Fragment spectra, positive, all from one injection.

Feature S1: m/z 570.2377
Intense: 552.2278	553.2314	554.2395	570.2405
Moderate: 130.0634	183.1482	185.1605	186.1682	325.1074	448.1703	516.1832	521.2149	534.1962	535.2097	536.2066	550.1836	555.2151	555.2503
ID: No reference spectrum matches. Tentative formulas, best first: C36H32N3O4+, score 0.29. Losses from the precursor: H2O to 552.2278. tR 315 s.

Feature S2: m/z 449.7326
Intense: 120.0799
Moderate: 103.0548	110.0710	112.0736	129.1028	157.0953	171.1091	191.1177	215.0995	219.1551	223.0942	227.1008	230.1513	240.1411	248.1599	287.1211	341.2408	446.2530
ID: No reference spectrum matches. Formula: undetermined. Small ions: 129.1028 C6H13N2O+, 103.0548 C8H7+. tR 208 s.

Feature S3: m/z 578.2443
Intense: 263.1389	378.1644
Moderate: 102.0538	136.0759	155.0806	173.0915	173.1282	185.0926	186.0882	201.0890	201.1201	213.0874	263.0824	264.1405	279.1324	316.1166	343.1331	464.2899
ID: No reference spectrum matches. Formula: undetermined. Small ions: 102.0538 C4H8NO2+. tR 209 s.

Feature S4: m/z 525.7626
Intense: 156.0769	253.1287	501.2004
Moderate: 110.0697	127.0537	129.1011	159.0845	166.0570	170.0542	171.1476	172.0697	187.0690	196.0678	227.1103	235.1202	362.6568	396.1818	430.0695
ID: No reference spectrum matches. Formula: undetermined. Small ions: 172.0697 C6H10N3O3+, 170.0542 C6H8N3O3+, 127.0537 C10H7+. tR 164 s.

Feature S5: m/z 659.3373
Intense: 141.1027 [C7H13N2O+]	159.0909 [C10H11N2+]	169.0972 [C8H13N2O2+]	215.1387 [C10H19N2O3+]	240.1709 [C12H22N3O2+]	249.1224 [C13H17N2O3+]	250.1217 [C17H16NO+]	268.1645 [C13H22N3O3+]	356.1547 [C14H22N5O6+]	374.1646 [C14H24N5O7+]	427.2011	445.2104 [C22H29N4O6+]
Moderate: 120.0807 [C8H10N+]	170.0994	277.1168	383.2269	517.2756	544.2708 [C27H38N5O7+]
ID: Likely formula C32H46N6O9 ([M+H]+, ion C32H47N6O9+). tR 254 s.
Structure candidates for C32H46N6O9 [M+H]+, most likely first: 22% CC(NC(=O)C1CCCN1C(=O)C(Cc1ccccc1)NC(=O)C(N)CCC(=O)O)C(=O)NC(C(=O)N1CCCC1C(=O)O)C(C)C (in silico); 78% not listed

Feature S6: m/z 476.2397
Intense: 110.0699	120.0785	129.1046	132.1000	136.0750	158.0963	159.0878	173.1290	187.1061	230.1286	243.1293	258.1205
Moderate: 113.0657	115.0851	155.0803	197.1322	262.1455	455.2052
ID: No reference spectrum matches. Formula: undetermined. Small ions: 158.0963 C11H12N+, 115.0851 C5H11N2O+. tR 203 s.

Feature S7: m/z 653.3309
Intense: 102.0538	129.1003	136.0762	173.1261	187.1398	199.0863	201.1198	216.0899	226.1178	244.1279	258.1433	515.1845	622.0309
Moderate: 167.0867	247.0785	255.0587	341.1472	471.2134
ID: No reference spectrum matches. Formula: undetermined. Small ions: 136.0762 C8H10NO+, 102.0538 C4H8NO2+. tR 245 s.

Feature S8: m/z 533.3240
Intense: 126.0213 [C2H8NO3S+]	148.0027	159.1156 [C12H15+]	199.1471 [C15H19+]	208.0638 [C7H14NO4S+]	335.2381	337.2497	338.2550	355.2582 [C19H35N2O4+]	411.2498	462.2644 [C26H40NO4S+ (loss of H9NO3)]	463.2700	480.2747 [C26H42NO5S+ (loss of 2 H2O + NH3)]	518.2248
Moderate: 356.2624	481.2807	500.2211	519.2218
ID: Likely taurohyocholic acid, CC(CCC(=O)NCCS(=O)(=O)O)C1CCC2C3C(O)C(O)C4CC(O)CCC4(C)C3CCC12C or a close isomer (C26H45NO7S, [M+NH4]+). tR 309 s.
Structure candidates for C26H45NO7S [M+NH4]+, most likely first: 40% taurohyocholic acid, CC(CCC(=O)NCCS(=O)(=O)O)C1CCC2C3C(O)C(O)C4CC(O)CCC4(C)C3CCC12C; 16% CC(CCC(=O)NCCS(=O)(=O)O)C1CCC2C3(O)CCC4CC(O)CCC4(C)C3CC(O)C12C; 44% not listed

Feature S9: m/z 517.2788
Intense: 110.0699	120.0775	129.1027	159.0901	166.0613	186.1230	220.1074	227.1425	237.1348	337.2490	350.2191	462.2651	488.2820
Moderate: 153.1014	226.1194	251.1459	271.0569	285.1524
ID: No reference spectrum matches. Formula: undetermined. Small ions: 129.1027 C6H13N2O+. tR 290 s.

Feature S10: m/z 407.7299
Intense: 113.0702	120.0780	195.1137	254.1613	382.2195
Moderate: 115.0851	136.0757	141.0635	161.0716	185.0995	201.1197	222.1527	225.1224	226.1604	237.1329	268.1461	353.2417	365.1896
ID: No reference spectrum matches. Formula: undetermined. Small ions: 115.0851 C5H11N2O+. tR 235 s.

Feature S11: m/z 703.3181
Intense: 125.0679	129.1009 [C6H13N2O+]	136.0736	256.1406 [C10H18N5O3+]	257.1467	274.1159	284.1389 [C16H18N3O2+]	285.1329	333.1512	430.2055	644.0140
Moderate: 110.0671	159.0902 [C10H11N2+]	173.0890	385.2442	431.2073	631.2293	635.1035
ID: Best ion formula, uncertain: C35H43N8O8+. tR 289 s.
Structure candidates for C35H42N8O8 [M+H]+, most likely first: 21% NC(=O)CCC(NC(=O)C(Cc1c[nH]c2ccccc12)NC(=O)C1CCCN1C(=O)C(Cc1c[nH]c2ccccc12)NC(=O)C(N)CO)C(=O)O; 79% not listed

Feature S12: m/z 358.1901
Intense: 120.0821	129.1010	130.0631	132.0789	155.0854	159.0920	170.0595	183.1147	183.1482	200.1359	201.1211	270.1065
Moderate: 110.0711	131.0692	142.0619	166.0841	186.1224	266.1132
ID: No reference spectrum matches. Formula: undetermined. Small ions: 155.0854 C12H11+. tR 215 s.

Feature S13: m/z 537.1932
Intense: 112.8950	185.9605	201.9332	212.8483	221.0176	280.0909	296.0652 [C6H20NO8P2+]
Moderate: 104.1071 [C5H14NO+]	114.8909	196.8768	203.9317	222.0249 [C6H8NO8+]	239.9173	245.9525	259.9832	281.0913	376.9731	378.9276
ID: Likely Glycero-3-phosphocholine, C[N+](C)(C)CCOP(=O)([O-])OCC(O)CO or a close isomer (C8H20NO6P, [2M+Na]+). This ion alone may not settle the call. tR 16 s.

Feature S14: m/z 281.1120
Intense: 103.0536 [C8H7+]	120.0797 [C8H10N+]	166.0861 [C9H12NO2+]	200.0697 [C12H10NO2+ (loss of CH7NO3)]
Moderate: 102.0510	118.0676	130.0654 [C9H8N+]	130.0979	131.0483 [C9H7O+]	147.0914 [C9H11N2+]	149.0579 [C9H9O2+]	155.9985	157.0627 [C11H9O+]	172.0755 [C11H10NO+]	175.0842 [C10H11N2O+]	182.0583 [C12H8NO+ (loss of CH9NO4)]	186.1201	221.0150
ID: Likely Asp-Phe, NC(CC(=O)O)C(=O)NC(Cc1ccccc1)C(=O)O or a close isomer (C13H16N2O5, [M+H]+). tR 65 s.
Structure candidates for C13H16N2O5 [M+H]+, most likely first: 84% Asp-Phe, NC(CC(=O)O)C(=O)NC(Cc1ccccc1)C(=O)O; 16% not listed

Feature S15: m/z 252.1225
Intense: 105.0693 [C8H9+]	119.0708 [C5H11O3+]	146.0945 [C10H12N+]	206.1161 [C12H16NO2+ (loss of CH2O2)]
Moderate: 98.9941	117.0580	118.0635 [C8H8N+]	120.0768	129.0688 [C10H9+]	130.0780	137.9846	147.1015 [C7H15O3+]	159.0987	171.0329	178.0267	185.0338	193.9721	204.9587
ID: Likely formula C13H17NO4 ([M+H]+, ion C13H18NO4+). tR 89 s.

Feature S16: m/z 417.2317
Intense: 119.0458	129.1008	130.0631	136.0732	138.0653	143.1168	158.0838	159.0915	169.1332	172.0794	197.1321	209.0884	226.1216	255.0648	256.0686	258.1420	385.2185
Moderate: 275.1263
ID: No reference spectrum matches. Formula: undetermined. tR 205 s.

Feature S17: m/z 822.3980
Intense: 141.0990	169.0968 [C8H13N2O2+]	240.1707 [C12H22N3O2+]	268.1644 [C13H22N3O3+]	269.1658	277.1175	279.1324	280.1295	356.1632	357.1609	374.1738	445.2085	516.2786	517.2738	544.2739	545.2766	546.2930	547.3015
ID: Likely formula C41H55N7O11 ([M+H]+, ion C41H56N7O11+). Class: Carboxylic acids and derivatives. tR 272 s.

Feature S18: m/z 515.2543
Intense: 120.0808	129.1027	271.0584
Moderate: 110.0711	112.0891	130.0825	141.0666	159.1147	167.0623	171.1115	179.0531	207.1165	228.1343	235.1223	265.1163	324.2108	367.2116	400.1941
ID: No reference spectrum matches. Formula: undetermined. Small ions: 129.1027 C6H13N2O+, 120.0808 C8H10N+. tR 281 s.

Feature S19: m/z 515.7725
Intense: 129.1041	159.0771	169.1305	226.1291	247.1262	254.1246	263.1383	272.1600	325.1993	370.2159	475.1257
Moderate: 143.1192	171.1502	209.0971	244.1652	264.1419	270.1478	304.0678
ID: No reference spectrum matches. Formula: undetermined. tR 206 s.

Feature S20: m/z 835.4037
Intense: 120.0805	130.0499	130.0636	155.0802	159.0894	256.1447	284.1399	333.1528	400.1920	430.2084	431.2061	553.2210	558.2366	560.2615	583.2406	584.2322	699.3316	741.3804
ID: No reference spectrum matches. Formula: undetermined. Small ions: 120.0805 C8H10N+. tR 318 s.

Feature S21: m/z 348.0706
Intense: 136.0604
Moderate: 97.0250	120.0807 [C8H10N+]	130.0668	136.9269	137.0487	158.1008	171.1111 [C8H15N2O2+]	184.9464	201.1200	203.1226	227.1253	247.1260	248.9045	256.0227 [C7H7N5O4P+ (loss of C3H8O3)]	261.0403
Faint: 133.0613 [C4H9N2O3+]	311.6807
ID: Tentatively adenosine 5'-monophosphate, Nc1ncnc2c1ncn2C1OC(COP(=O)(O)O)C(O)C1O or a related isomer (C10H14N5O7P, [M+H]+). tR 44 s.
Structure candidates for C10H14N5O7P [M+H]+, most likely first: 38% adenosine 5'-monophosphate, Nc1ncnc2c1ncn2C1OC(COP(=O)(O)O)C(O)C1O; 7% 2'-Adenylic acid, Nc1ncnc2c1ncn2C1OC(CO)C(O)C1OP(=O)(O)O; 3% Alpha-adenosine monophosphate, Nc1ncnc2ncn(C3OC(COP(=O)(O)O)C(O)C3O)c12; 52% not listed

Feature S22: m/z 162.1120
Intense: 102.0907 [C5H12NO+ (loss of C2H4O2)]	103.0382 [C4H7O3+ (loss of C3H9N)]	160.1310	162.1116 [C7H16NO3+ precursor]
Moderate: 50.0790	100.0822	101.0586 [C5H9O2+ (loss of C2H7NO)]	103.0911	120.9498	148.9604
Faint: 57.0816	72.8900	99.9110	103.0002	120.9724	126.0238	130.9529	138.9608
ID: Ion formula C7H16NO3+; adduct and structure open. This scan alone may not settle the call. tR 17 s.

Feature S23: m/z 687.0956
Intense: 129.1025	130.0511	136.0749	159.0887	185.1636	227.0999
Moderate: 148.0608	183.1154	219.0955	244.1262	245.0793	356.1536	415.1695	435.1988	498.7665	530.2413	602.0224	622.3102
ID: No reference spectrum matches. Formula: undetermined. tR 246 s.

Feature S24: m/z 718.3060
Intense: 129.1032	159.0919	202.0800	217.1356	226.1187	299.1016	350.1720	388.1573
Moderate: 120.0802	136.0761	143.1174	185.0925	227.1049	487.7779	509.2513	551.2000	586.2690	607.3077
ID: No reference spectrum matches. Formula: undetermined. Small ions: 136.0761 C8H10NO+, 129.1032 C6H13N2O+, 120.0802 C8H10N+. tR 256 s.

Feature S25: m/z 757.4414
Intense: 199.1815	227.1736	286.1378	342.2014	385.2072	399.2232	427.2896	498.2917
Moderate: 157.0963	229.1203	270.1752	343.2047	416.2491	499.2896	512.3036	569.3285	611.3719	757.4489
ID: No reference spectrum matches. Formula: undetermined. tR 261 s.

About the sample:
Organism or sample type: Mus musculus
Acquired on: maXis
Preparation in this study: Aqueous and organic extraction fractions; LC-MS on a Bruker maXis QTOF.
This injection: extract: aqueous
Dataset: Mouse dataset
Accession: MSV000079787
